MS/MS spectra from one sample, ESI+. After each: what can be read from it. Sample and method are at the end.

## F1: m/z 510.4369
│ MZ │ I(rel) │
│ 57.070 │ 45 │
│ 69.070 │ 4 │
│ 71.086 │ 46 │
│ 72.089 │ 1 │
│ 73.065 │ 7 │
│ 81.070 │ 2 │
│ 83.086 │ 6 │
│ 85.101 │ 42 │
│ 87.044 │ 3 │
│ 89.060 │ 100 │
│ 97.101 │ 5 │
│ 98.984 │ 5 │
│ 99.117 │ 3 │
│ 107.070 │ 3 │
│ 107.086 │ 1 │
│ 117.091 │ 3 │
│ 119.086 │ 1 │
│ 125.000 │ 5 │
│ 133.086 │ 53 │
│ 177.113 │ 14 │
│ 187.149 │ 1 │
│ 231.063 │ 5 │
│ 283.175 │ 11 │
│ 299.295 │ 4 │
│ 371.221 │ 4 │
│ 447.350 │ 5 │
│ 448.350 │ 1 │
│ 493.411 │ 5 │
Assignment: [M+NH4]+ of C27H56O7; a weak lead is CCCCCCCCCCCCCCCOCCOCCOCCOCCOCCOCCO or something close to it. tR 8.3 min.
Chance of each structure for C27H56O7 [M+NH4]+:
- 0.38 CCCCCCCCCCCCCCCOCCOCCOCCOCCOCCOCCO
- 0.62 something else
Peak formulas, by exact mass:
- m/z 57.070 C4H9+
- m/z 69.070 C5H9+
- m/z 71.086 C5H11+
- m/z 73.065 C4H9O+
- m/z 83.086 C6H11+
- m/z 85.101 C6H13+
- m/z 97.101 C7H13+
- m/z 283.175 C12H27O7+
- m/z 493.411 C27H57O7+ (NH3 lost)

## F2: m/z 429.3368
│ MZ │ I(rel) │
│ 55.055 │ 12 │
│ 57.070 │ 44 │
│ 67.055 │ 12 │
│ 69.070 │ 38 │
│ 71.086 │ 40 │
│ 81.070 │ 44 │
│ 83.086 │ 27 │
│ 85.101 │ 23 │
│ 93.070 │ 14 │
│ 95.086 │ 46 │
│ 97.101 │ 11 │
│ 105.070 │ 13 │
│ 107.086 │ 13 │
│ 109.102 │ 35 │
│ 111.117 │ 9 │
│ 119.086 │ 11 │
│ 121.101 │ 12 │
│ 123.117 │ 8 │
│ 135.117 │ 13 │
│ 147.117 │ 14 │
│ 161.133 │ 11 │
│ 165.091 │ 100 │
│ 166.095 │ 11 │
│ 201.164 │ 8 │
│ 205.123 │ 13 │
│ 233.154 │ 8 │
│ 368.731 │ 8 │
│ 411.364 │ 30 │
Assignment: Tentative composition C28H45O3+. This spectrum alone may not be enough to confirm it. tR 8.9 min.
Peak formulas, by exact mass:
- m/z 55.055 C4H7+
- m/z 57.070 C4H9+
- m/z 67.055 C5H7+
- m/z 69.070 C5H9+
- m/z 71.086 C5H11+
- m/z 81.070 C6H9+
- m/z 83.086 C6H11+
- m/z 85.101 C6H13+
- m/z 93.070 C7H9+
- m/z 95.086 C7H11+
- m/z 97.101 C7H13+
- m/z 105.070 C8H9+
- m/z 107.086 C8H11+
- m/z 109.102 C8H13+
- m/z 111.117 C8H15+
- m/z 119.086 C9H11+
- m/z 121.101 C9H13+
- m/z 123.117 C9H15+
- m/z 135.117 C10H15+
- m/z 147.117 C11H15+
- m/z 161.133 C12H17+
- m/z 165.091 C10H13O2+
- m/z 201.164 C15H21+
- m/z 205.123 C13H17O2+
- m/z 233.154 C15H21O2+

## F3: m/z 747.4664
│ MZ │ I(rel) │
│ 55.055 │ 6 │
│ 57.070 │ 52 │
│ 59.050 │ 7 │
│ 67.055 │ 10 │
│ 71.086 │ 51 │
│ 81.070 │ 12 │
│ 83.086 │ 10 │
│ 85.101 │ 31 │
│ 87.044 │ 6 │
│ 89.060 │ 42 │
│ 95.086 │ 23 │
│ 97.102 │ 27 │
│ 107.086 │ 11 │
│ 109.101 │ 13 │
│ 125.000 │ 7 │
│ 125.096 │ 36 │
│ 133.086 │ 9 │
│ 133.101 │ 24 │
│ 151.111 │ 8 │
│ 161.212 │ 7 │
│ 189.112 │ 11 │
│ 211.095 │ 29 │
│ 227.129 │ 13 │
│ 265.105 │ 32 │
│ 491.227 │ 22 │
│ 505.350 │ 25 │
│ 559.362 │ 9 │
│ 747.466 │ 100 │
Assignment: Fragments with one fitting formula: 133.101 C10H13+, 133.086 C6H13O3+, 125.096 C8H13O+, 109.101 C8H13+, 107.086 C8H11+, 97.102 C7H13+, 95.086 C7H11+, 89.060 C4H9O2+, 87.044 C4H7O2+, 85.101 C6H13+, 83.086 C6H11+, 81.070 C6H9+, 71.086 C5H11+, 67.055 C5H7+, 59.050 C3H7O+, 57.070 C4H9+, 55.055 C4H7+. Formula candidates: C40H68NaO11+ (score 0.18, explains 100%). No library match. tR 8.9 min.

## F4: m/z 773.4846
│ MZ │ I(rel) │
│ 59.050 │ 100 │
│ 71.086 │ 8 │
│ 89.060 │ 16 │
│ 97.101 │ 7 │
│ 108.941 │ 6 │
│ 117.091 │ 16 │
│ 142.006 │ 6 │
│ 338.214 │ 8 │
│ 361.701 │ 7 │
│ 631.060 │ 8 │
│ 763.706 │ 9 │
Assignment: Fragments with one fitting formula: 97.101 C7H13+, 89.060 C4H9O2+, 71.086 C5H11+, 59.050 C3H7O+. No formula scored well. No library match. tR 8.9 min.

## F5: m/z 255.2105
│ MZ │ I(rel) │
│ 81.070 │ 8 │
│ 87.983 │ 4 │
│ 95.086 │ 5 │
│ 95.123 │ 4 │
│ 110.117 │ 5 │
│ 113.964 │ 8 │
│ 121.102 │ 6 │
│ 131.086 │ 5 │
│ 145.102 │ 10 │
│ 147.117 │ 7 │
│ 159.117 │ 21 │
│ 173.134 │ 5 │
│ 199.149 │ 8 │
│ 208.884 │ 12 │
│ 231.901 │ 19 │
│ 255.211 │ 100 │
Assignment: Tentative composition C19H27+. tR 9.1 min.
Peak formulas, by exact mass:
- m/z 81.070 C6H9+
- m/z 95.086 C7H11+
- m/z 121.102 C9H13+
- m/z 131.086 C10H11+
- m/z 145.102 C11H13+
- m/z 147.117 C11H15+
- m/z 159.117 C12H15+ (C7H12 lost)
- m/z 173.134 C13H17+ (C6H10 lost)
- m/z 199.149 C15H19+ (C4H8 lost)
- m/z 255.211 precursor

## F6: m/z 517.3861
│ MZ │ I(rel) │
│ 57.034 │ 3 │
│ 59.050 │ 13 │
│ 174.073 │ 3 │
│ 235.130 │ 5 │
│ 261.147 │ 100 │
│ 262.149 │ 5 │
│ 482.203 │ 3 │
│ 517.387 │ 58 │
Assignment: Tentative composition C30H54NaO5+. tR 9.1 min.
Peak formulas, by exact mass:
- m/z 59.050 C3H7O+
- m/z 235.130 C12H20NaO3+
- m/z 261.147 C14H22NaO3+
- m/z 517.387 precursor

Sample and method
Sample origin: Homo sapiens
Mass spectrometer: Q Exactive
Material: feces
Method: C18 RP-UHPLC Q Exactive positive
Swab type: S2
Extract: 90% ethanol
Data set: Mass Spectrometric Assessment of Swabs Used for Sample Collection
Tags: Swab, metabolomics, GNPS, feces
Accession: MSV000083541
